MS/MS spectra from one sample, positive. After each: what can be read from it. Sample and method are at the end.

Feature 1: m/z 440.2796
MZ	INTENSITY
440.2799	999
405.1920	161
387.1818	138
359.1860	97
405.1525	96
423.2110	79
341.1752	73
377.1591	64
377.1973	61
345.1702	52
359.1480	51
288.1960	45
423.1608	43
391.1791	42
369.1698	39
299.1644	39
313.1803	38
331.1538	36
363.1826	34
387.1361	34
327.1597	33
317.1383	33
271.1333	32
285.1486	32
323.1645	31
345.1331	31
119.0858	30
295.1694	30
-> By mass alone: 119.0858 C9H11+. Retention time: 6.5 min.

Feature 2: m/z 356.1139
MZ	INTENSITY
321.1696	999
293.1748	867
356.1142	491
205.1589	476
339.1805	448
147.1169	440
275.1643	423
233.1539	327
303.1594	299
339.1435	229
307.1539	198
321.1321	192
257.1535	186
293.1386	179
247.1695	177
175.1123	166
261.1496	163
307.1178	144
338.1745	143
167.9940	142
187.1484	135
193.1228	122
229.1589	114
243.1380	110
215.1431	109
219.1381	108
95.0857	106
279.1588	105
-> Likely calcium adduct ion: CaC12H27NO6Cl+. Confidence 0.62. Retention time: 7.3 min.

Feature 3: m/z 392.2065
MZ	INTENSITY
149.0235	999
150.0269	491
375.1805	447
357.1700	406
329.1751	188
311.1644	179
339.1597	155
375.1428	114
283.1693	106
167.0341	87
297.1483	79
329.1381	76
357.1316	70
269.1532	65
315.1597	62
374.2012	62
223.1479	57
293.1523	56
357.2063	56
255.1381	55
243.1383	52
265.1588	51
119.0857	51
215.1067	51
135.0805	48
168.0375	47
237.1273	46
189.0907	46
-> Precursor loses NH3 to 375.1805, H2O + NH3 to 357.1700. Fragments: 375.1805 C21H27O6+, 357.1700 C21H25O5+, 329.1751 C20H25O4+, 149.0235 C8H5O3+. Likely formula C21H26O6 ([M+NH4]+, ion C21H30NO6+). Confidence 0.89. Retention time: 7.1 min.

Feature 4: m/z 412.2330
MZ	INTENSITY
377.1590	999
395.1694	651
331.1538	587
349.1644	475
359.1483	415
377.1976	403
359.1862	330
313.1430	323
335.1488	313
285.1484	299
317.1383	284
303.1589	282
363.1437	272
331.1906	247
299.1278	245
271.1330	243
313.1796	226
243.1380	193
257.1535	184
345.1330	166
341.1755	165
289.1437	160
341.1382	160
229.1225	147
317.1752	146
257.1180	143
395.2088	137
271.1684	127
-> Main product ions: 349.1644 C19H25O6+, 331.1538 C19H23O5+. Likely formula C21H30O7 ([M+NH4]+, ion C21H34NO7+). Confidence 0.72. Retention time: 6.5 min.

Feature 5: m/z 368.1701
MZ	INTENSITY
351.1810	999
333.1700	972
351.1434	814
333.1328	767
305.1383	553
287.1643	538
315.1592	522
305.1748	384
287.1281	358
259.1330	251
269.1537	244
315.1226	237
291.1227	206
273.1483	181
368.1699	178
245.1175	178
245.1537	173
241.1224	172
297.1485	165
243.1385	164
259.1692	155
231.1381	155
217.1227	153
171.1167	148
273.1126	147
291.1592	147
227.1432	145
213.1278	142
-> Precursor loses NH3 to 351.1434, H2O + NH3 to 333.1328. Likely formula C18H22O7 ([M+NH4]+, ion C18H26NO7+). Confidence 0.96. Retention time: 6.1 min.

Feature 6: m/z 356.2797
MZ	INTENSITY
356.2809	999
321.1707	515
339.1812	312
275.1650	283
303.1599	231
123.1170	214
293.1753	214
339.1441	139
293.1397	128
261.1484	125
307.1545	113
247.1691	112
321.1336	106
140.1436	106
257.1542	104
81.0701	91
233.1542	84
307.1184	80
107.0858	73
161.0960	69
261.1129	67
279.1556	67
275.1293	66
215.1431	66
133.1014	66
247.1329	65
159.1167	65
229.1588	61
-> The ion is C20H38NO4+. This scan alone may not settle the call. Much of the strong signal is not assigned to this ion. Retention time: 7.2 min.

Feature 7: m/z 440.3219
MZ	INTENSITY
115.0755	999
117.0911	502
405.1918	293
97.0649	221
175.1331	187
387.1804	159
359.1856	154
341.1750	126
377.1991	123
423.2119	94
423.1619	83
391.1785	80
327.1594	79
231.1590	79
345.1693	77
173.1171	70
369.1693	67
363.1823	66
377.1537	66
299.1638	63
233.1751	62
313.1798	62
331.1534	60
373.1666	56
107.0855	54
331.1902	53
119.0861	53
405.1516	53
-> Likely formula C21H42O8 ([M+NH4]+, ion C21H46NO8+). Class: Organooxygen compounds. This scan alone may not settle the call. Confidence 0.90. Retention time: 7.1 min.

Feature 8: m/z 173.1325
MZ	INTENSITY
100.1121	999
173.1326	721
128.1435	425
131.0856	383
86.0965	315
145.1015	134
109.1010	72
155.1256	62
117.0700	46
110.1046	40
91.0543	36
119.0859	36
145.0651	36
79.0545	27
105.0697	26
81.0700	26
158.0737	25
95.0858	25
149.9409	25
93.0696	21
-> Precursor loses C2H4 to 145.1015, C3H6 to 131.0856. By mass alone: 145.1015 C11H13+, 131.0856 C10H11+. Retention time: 7.2 min.

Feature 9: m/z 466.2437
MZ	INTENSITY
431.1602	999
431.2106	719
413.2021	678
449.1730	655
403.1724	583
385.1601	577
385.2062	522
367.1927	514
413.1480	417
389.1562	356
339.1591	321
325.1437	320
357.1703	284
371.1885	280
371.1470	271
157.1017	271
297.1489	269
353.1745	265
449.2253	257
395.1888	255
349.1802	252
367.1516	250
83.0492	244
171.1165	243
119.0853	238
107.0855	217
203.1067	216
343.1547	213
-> Ion formula probably C24H36NO8+. The call may need more than this one scan. Retention time: 6.4 min.

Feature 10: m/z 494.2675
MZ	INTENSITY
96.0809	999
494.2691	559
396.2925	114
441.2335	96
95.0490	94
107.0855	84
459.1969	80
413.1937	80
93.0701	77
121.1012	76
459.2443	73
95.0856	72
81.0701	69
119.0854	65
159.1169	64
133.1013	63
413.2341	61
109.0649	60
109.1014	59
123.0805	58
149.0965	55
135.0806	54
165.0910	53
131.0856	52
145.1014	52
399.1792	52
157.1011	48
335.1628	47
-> By mass alone: 107.0855 C8H11+, 96.0809 C6H10N+, 95.0490 C6H7O+. Formula candidates: C26H41NO6P+, score 0.09. Retention time: 7.5 min.

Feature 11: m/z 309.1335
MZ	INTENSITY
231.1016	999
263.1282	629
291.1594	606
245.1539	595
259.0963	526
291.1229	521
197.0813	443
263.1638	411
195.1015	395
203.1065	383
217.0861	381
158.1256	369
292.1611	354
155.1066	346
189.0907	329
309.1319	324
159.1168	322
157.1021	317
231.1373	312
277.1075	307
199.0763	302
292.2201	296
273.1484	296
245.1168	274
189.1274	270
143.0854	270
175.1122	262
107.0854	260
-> Precursor loses H2O to 291.1229, CH4O to 277.1075, CH2O2 to 263.1282, CH2O2 + H2O to 245.1168. Likely formula C16H20O6 ([M+H]+, ion C16H21O6+). Confidence 0.81. Retention time: 7.3 min.

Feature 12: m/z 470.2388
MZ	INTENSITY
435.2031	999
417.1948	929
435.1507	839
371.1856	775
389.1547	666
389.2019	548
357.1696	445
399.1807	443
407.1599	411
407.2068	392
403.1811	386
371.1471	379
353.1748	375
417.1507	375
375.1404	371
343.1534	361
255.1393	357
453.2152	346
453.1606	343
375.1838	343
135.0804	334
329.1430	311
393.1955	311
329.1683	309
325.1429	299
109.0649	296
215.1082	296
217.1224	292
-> Precursor loses H2O + NH3 to 435.2031. The ion is C23H36NO9+. This scan alone may not settle the call. Confidence 0.98. Retention time: 6.4 min.

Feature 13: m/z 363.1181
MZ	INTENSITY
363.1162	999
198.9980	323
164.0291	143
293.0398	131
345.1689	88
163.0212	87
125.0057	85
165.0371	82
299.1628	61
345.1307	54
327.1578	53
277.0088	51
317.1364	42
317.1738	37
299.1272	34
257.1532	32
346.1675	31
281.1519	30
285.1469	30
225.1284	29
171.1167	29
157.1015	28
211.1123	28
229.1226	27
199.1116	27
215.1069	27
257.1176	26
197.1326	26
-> Likely calcium adduct ion: CaC17H25NO3S+. Confidence 0.68. Retention time: 6.1 min.

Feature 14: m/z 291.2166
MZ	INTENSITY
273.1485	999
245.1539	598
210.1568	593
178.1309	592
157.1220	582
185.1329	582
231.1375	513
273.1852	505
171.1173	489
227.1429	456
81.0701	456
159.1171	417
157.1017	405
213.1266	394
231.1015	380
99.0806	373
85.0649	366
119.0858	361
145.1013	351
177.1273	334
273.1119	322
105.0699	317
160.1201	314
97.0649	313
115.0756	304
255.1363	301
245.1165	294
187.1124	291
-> Ion formula probably C15H31O5+. The call may need more than this one scan. Much of the strong signal is not assigned to this ion. Retention time: 7.3 min.

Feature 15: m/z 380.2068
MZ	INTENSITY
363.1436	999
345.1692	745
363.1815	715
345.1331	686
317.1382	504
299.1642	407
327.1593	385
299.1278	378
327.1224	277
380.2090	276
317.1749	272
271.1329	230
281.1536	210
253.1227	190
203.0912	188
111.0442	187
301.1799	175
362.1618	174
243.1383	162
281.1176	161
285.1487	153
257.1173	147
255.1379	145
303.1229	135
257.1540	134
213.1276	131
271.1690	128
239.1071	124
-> Precursor loses NH3 to 363.1815, H2O + NH3 to 345.1692. Likely formula C20H26O6 ([M+NH4]+, ion C20H30NO6+). Confidence 0.97. Retention time: 5.8 min.

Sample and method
Source given for the study: Ocean Environmental Samples
Instrument: Q Exactive
Study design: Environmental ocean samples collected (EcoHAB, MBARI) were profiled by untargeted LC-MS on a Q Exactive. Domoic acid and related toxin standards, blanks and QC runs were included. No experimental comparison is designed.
Sample: method: Q Exactive
Project: 220420 EcoHABMBARI0421 EnvMetabOrbi
